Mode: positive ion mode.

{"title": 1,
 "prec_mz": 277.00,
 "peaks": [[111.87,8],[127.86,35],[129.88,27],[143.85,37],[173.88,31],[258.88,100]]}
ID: Reads as inorganic or metal-containing ion. A better scan would help confirm this. Confidence 0.78. Retention 4.6 min.

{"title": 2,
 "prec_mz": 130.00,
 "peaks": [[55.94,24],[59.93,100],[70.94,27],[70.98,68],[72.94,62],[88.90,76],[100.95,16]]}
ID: Reads as inorganic or metal-containing ion. A better scan would help confirm this. Confidence 0.78. Retention 4.6 min.

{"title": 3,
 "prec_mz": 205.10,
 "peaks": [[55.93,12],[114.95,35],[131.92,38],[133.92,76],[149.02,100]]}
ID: Reads as inorganic or metal-containing ion. A better scan would help confirm this. Confidence 0.78. Retention 4.6 min.

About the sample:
Mass spectrometer: ABI Sciex 5600 TripleTOF
Study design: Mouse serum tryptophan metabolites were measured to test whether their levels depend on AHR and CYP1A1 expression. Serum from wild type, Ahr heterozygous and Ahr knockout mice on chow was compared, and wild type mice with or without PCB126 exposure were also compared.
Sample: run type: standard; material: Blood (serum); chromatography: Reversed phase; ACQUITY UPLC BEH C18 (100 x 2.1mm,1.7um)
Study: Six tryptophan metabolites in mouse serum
